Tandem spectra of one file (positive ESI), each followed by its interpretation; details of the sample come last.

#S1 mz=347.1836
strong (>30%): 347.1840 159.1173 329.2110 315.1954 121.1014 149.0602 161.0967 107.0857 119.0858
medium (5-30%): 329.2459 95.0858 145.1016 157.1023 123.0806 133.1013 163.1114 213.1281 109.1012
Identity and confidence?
Fragments with one fitting formula: 123.0806 C8H11O+, 121.1014 C9H13+, 119.0858 C9H11+, 109.1012 C8H13+, 107.0857 C8H11+, 95.0858 C7H11+. Eluted at 10.3 min.

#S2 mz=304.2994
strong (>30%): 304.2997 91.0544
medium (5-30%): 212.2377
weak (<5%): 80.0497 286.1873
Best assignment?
Fragments with one fitting formula: 91.0544 C7H7+, 80.0497 C5H6N+. Often a marker: 91.0544 (benzyl or tropylium); isomers are possible. Eluted at 10.3 min.

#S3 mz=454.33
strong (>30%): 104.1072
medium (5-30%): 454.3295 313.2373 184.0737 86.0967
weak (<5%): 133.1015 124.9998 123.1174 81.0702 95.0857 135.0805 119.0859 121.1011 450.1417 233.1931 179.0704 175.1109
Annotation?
Fragments with one fitting formula: 104.1072 C5H14NO+, 86.0967 C5H12N+. Often a marker: 104.1072 (choline); isomers are possible. Eluted at 9.8 min.

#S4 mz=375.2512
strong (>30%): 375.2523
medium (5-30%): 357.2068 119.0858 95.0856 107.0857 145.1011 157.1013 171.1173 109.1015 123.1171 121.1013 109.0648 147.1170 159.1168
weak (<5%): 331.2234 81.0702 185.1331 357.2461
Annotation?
Fragments with one fitting formula: 171.1173 C13H15+, 123.1171 C9H15+, 121.1013 C9H13+, 119.0858 C9H11+, 109.1015 C8H13+, 109.0648 C7H9O+, 107.0857 C8H11+, 95.0856 C7H11+. Eluted at 9.9 min.

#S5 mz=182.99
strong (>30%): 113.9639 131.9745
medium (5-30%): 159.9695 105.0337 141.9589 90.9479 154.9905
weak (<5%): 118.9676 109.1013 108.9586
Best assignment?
Reads as inorganic or metal-containing ion. Estimated probability 0.80. Eluted at 10.0 min.

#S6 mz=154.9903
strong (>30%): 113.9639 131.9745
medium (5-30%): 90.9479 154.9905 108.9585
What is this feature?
Reads as iron adduct ion (FeC4H7N2O+). Estimated probability 0.92. Eluted at 9.9 min.

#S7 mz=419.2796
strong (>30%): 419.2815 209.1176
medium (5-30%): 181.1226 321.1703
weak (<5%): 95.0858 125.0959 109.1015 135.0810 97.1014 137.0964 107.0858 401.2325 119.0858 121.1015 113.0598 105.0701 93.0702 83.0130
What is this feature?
Fragments with one fitting formula: 137.0964 C9H13O+, 135.0810 C9H11O+, 121.1015 C9H13+, 119.0858 C9H11+, 109.1015 C8H13+, 107.0858 C8H11+, 97.1014 C7H13+, 95.0858 C7H11+. Eluted at 10.0 min.

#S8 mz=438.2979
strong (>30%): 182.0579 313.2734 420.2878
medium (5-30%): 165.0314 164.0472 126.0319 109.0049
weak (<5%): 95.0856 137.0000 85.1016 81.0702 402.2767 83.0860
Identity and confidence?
Not annotated. Eluted at 10.1 min.

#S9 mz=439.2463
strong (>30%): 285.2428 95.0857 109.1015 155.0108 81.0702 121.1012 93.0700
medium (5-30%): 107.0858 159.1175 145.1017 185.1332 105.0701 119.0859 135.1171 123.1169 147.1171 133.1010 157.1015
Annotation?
Fragments with one fitting formula: 121.1012 C9H13+, 119.0859 C9H11+, 109.1015 C8H13+, 107.0858 C8H11+, 105.0701 C8H9+, 95.0857 C7H11+, 93.0700 C7H9+, 81.0702 C6H9+. Eluted at 9.9 min.

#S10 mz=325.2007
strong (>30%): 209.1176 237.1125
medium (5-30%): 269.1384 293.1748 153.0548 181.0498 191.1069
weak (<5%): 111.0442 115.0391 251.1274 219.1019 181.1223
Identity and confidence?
Fragments with one fitting formula: 153.0548 C8H9O3+. Eluted at 10.1 min.

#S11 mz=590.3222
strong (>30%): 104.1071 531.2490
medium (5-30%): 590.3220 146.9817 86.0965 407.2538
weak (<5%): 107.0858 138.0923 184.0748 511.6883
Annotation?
Fragments with one fitting formula: 104.1071 C5H14NO+, 86.0965 C5H12N+. Often a marker: 104.1071 (choline); isomers are possible. Eluted at 10.0 min.

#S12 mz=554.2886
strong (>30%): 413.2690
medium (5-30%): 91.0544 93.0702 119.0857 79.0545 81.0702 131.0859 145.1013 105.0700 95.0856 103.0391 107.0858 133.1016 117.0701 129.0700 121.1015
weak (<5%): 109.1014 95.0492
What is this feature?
Fragments with one fitting formula: 131.0859 C10H11+, 119.0857 C9H11+, 105.0700 C8H9+, 95.0856 C7H11+, 93.0702 C7H9+, 91.0544 C7H7+, 81.0702 C6H9+, 79.0545 C6H7+. Often a marker: 91.0544 (benzyl or tropylium); isomers are possible. Eluted at 10.1 min.

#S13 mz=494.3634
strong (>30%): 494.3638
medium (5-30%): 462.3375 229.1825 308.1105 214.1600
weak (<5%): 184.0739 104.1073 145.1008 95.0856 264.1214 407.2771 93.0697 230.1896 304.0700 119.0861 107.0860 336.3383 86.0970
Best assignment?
Fragments with one fitting formula: 119.0861 C9H11+, 107.0860 C8H11+, 104.1073 C5H14NO+, 95.0856 C7H11+, 93.0697 C7H9+, 86.0970 C5H12N+. Often a marker: 104.1073 (choline); isomers are possible. Eluted at 10.1 min.

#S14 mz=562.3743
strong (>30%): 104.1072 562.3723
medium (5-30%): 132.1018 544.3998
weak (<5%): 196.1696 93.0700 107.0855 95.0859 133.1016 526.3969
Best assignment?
Fragments with one fitting formula: 132.1018 C6H14NO2+, 104.1072 C5H14NO+. Often a marker: 104.1072 (choline); isomers are possible. Eluted at 10.2 min.

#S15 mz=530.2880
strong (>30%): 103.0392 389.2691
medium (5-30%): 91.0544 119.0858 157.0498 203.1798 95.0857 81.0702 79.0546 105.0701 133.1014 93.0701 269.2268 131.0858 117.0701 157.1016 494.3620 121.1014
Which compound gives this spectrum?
Fragments with one fitting formula: 157.0498 C7H9O4+, 119.0858 C9H11+, 105.0701 C8H9+, 103.0392 C4H7O3+, 95.0857 C7H11+, 91.0544 C7H7+, 81.0702 C6H9+, 79.0546 C6H7+. Often a marker: 91.0544 (benzyl or tropylium); isomers are possible. Eluted at 10.1 min.

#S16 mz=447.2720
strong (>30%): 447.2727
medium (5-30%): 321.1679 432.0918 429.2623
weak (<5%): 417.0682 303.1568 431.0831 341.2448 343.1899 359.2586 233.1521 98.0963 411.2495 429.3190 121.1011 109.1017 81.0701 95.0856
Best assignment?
Fragments with one fitting formula: 121.1011 C9H13+, 109.1017 C8H13+, 98.0963 C6H12N+, 95.0856 C7H11+, 81.0701 C6H9+. Eluted at 10.2 min.

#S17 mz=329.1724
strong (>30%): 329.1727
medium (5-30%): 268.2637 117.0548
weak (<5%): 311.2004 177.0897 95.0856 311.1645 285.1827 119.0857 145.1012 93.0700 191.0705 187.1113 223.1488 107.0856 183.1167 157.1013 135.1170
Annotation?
Fragments with one fitting formula: 119.0857 C9H11+, 117.0548 C5H9O3+, 95.0856 C7H11+, 93.0700 C7H9+. Eluted at 9.8 min.

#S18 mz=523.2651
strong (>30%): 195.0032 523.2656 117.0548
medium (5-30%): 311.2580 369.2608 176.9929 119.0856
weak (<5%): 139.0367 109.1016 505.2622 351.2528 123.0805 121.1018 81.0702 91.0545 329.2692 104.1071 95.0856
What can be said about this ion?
Fragments with one fitting formula: 119.0856 C9H11+, 117.0548 C5H9O3+. Eluted at 9.8 min.

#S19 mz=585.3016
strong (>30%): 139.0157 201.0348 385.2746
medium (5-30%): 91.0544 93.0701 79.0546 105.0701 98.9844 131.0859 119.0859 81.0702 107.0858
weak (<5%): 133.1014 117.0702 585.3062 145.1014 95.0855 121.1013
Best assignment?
Fragments with one fitting formula: 131.0859 C10H11+, 119.0859 C9H11+, 107.0858 C8H11+, 105.0701 C8H9+, 93.0701 C7H9+, 91.0544 C7H7+, 81.0702 C6H9+, 79.0546 C6H7+. Eluted at 9.9 min.

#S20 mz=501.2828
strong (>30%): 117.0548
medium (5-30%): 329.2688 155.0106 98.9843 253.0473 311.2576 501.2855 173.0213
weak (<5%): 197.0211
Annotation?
Fragments with one fitting formula: 117.0548 C5H9O3+. Eluted at 9.8 min.

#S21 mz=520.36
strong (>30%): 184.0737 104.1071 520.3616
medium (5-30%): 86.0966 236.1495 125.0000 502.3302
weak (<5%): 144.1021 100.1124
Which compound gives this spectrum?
Fragments with one fitting formula: 104.1071 C5H14NO+, 86.0966 C5H12N+. Often a marker: 104.1071 (choline); isomers are possible. Eluted at 10.0 min.

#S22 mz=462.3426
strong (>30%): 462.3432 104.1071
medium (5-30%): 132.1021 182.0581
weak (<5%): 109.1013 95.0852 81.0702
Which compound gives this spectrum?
Fragments with one fitting formula: 132.1021 C6H14NO2+, 104.1071 C5H14NO+. Often a marker: 104.1071 (choline); isomers are possible. Eluted at 9.9 min.

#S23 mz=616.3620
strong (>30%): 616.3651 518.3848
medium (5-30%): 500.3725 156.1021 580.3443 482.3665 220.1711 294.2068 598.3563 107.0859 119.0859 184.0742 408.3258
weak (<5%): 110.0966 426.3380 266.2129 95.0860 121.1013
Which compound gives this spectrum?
Fragments with one fitting formula: 156.1021 C8H14NO2+, 119.0859 C9H11+, 110.0966 C7H12N+, 107.0859 C8H11+. Eluted at 10.0 min.

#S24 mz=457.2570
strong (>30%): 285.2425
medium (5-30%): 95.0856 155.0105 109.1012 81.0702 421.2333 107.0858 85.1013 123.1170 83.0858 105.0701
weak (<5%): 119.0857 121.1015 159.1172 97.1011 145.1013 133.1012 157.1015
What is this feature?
Fragments with one fitting formula: 123.1170 C9H15+, 109.1012 C8H13+, 107.0858 C8H11+, 105.0701 C8H9+, 95.0856 C7H11+, 85.1013 C6H13+, 83.0858 C6H11+, 81.0702 C6H9+. Eluted at 9.9 min.

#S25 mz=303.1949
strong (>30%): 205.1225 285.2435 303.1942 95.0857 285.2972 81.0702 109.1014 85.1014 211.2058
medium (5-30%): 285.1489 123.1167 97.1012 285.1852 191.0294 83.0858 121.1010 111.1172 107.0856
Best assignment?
Fragments with one fitting formula: 123.1167 C9H15+, 121.1010 C9H13+, 109.1014 C8H13+, 97.1012 C7H13+, 95.0857 C7H11+, 85.1014 C6H13+, 83.0858 C6H11+, 81.0702 C6H9+. Eluted at 10.1 min.

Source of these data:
Source given for the study: environmental samples
Acquired on: Q Exactive
This injection: extract: PPL solid-phase extraction, methanol elution; latitude and longitude as deposited: 34.85 N, 121.47 W; method: C18 reverse phase, positive ESI, Q Exactive; material: seawater dissolved organic matter
Data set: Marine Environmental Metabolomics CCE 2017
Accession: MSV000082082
